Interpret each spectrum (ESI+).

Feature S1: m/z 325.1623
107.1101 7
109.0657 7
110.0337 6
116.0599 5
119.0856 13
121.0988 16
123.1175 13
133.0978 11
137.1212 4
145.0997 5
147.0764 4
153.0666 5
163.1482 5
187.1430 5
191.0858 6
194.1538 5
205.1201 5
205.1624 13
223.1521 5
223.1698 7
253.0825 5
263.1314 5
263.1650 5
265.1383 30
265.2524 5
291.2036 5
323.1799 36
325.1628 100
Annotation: Best ion formula, uncertain: C15H26NaO6+. It comes off at 198 s.

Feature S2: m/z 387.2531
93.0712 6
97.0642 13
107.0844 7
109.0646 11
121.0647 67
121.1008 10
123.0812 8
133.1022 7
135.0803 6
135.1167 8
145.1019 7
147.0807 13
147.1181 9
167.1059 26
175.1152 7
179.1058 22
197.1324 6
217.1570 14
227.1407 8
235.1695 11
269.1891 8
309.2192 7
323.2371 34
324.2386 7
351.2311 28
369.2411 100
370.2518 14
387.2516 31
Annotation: Composition C24H35O4+; not identified further. A better scan would help confirm this. (p = 0.94). It comes off at 198 s.
Fragment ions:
- 387.2516 = C24H35O4+ (precursor)
- 370.2518 = C24H34O3+•
- 369.2411 = C24H33O3+ (H2O lost)
- 351.2311 = C24H31O2+ (2 H2O lost)
- 323.2371 = C23H31O+ (CH2O2 + H2O lost)
- 309.2192 = C22H29O+ (C2H6O3 lost)
- 269.1891 = C19H25O+
- 235.1695 = C15H23O2+
- 197.1324 = C15H17+
- 179.1058 = C11H15O2+
- 167.1059 = C10H15O2+
- 147.0807 = C10H11O+
- 145.1019 = C11H13+
- 135.1167 = C10H15+
- 135.0803 = C9H11O+
- 133.1022 = C10H13+
- 123.0812 = C8H11O+
- 121.1008 = C9H13+
- 121.0647 = C8H9O+
- 109.0646 = C7H9O+
- 97.0642 = C6H9O+

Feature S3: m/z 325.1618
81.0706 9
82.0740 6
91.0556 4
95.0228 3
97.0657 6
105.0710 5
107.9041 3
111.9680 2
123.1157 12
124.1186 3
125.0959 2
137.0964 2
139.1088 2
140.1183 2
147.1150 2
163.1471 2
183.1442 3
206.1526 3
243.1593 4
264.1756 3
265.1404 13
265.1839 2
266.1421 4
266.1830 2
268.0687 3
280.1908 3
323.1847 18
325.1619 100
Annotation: Best ion formula, uncertain: C15H26NaO6+. It comes off at 199 s.

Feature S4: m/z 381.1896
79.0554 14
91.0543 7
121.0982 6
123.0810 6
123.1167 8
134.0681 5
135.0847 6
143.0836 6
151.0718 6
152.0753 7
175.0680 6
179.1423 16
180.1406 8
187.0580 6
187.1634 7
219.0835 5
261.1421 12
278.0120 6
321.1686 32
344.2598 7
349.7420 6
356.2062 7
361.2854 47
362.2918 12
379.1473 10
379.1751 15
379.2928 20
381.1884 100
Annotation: Composition C18H30NaO7+; not identified further. A better scan would help confirm this. It comes off at 201 s.

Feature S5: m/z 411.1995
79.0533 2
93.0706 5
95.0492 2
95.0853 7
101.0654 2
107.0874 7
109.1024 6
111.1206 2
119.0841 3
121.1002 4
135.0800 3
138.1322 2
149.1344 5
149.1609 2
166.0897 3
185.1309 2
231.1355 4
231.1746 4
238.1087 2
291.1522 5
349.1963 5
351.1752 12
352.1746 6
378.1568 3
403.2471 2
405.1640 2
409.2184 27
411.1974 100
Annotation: Best ion formula, uncertain: C19H32NaO8+. It comes off at 202 s.

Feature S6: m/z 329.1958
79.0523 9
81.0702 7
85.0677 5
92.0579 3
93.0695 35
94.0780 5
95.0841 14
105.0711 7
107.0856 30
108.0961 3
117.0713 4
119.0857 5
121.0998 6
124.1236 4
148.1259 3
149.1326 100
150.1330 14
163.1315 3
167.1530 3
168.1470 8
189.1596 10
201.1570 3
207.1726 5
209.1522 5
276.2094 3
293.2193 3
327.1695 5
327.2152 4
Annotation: Ion C17H29O6+, likely [M+H]+ of C17H28O6; structure open. (p = 0.85). It comes off at 203 s.
Fragment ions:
- 209.1522 = C13H21O2+
- 149.1326 = C11H17+
- 119.0857 = C9H11+
- 107.0856 = C8H11+
- 93.0695 = C7H9+
- 81.0702 = C6H9+

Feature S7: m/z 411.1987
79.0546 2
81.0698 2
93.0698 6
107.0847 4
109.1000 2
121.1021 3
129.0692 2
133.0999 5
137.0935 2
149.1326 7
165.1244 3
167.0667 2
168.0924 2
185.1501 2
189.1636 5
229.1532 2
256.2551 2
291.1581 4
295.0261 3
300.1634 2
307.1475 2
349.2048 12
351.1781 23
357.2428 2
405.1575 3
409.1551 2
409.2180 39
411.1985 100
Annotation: Ion C19H32NaO8+, likely [M+Na]+ of C19H32O8; structure open. It comes off at 203 s.

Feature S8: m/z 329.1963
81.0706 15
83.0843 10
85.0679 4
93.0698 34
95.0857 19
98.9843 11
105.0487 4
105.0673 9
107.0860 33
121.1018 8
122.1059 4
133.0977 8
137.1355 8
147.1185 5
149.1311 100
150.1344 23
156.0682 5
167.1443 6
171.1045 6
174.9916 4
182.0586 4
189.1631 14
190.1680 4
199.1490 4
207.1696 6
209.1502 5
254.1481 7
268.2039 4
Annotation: Composition C17H29O6+; not identified further. A better scan would help confirm this. It comes off at 204 s.

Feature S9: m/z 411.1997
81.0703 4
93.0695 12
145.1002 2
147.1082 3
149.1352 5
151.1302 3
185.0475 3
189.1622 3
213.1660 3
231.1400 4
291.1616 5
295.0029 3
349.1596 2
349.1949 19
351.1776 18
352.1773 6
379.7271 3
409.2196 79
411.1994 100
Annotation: Composition C19H32NaO8+; not identified further. A better scan would help confirm this. It comes off at 204 s.

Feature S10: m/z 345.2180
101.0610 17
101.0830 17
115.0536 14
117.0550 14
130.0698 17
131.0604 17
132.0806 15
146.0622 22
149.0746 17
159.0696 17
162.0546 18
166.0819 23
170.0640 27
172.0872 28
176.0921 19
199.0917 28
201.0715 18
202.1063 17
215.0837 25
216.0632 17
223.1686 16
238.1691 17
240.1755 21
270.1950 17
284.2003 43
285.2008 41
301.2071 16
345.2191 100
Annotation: Best ion formula, uncertain: C20H29N2O3+. A better scan would help confirm this. Some main peaks are unassigned, so the spectrum may be mixed. It comes off at 204 s.

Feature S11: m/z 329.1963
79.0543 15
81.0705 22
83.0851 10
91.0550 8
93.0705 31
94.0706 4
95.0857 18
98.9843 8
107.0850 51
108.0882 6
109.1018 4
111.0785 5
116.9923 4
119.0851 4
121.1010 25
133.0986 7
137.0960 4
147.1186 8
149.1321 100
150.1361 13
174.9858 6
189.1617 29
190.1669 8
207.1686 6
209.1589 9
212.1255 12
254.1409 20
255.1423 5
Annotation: Ion C17H29O6+, likely [M+H]+ of C17H28O6; structure open. (p = 0.84). It comes off at 205 s.
Fragment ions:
- 149.1321 = C11H17+
- 137.0960 = C9H13O+
- 121.1010 = C9H13+
- 119.0851 = C9H11+
- 107.0850 = C8H11+
- 95.0857 = C7H11+
- 93.0705 = C7H9+
- 91.0550 = C7H7+
- 83.0851 = C6H11+
- 81.0705 = C6H9+
- 79.0543 = C6H7+

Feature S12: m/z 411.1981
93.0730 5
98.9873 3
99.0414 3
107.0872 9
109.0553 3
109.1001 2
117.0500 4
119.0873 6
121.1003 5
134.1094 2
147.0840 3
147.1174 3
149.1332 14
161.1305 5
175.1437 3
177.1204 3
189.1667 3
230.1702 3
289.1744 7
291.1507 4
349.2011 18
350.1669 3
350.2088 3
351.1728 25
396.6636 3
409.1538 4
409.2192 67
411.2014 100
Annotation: Composition C19H32NaO8+; not identified further. A better scan would help confirm this. It comes off at 205 s.

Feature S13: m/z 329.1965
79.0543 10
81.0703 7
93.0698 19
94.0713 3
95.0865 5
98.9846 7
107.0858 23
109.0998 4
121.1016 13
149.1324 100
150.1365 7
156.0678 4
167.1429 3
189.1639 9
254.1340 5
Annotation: Ion C17H29O6+, likely [M+H]+ of C17H28O6; structure open. Class: Carboxylic acids and derivatives. (p = 0.88). It comes off at 205 s.
Fragment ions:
- 189.1639 = C14H21+
- 149.1324 = C11H17+
- 121.1016 = C9H13+
- 107.0858 = C8H11+
- 95.0865 = C7H11+
- 93.0698 = C7H9+
- 81.0703 = C6H9+
- 79.0543 = C6H7+

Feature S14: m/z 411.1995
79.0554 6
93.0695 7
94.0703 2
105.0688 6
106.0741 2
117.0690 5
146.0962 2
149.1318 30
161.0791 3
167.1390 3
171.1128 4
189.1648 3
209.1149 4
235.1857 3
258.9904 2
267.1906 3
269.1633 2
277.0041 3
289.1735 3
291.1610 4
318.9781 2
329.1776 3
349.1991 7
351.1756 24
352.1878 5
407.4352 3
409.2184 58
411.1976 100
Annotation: Ion C19H32NaO8+, likely [M+Na]+ of C19H32O8; structure open. (p = 0.85). It comes off at 206 s.
Fragment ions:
- 411.1976 = C19H32NaO8+ (precursor)
- 351.1756 = C17H28NaO6+ (C2H4O2 lost)
- 349.1991 = C18H30NaO5+ (CH2O3 lost)
- 291.1610 = C17H23O4+
- 209.1149 = C10H18NaO3+
- 189.1648 = C14H21+
- 149.1318 = C11H17+
- 117.0690 = C9H9+
- 105.0688 = C8H9+
- 93.0695 = C7H9+

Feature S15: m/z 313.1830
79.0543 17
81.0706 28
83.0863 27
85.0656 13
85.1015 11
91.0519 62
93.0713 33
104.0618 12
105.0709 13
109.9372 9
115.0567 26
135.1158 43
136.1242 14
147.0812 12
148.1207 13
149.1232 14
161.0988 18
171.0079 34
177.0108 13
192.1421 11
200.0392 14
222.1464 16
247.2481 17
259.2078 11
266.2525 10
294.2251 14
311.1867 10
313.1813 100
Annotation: Best ion formula, uncertain: C17H29O3S+. It comes off at 206 s.

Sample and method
Organism: Homo sapiens
Acquired on: maXis
Preparation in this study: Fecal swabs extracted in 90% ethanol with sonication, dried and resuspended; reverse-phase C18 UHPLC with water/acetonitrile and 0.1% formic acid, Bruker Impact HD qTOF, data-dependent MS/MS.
This injection: material: feces (swab extract); extract: 90% ethanol
Study: AMG 500 09202016
Accession: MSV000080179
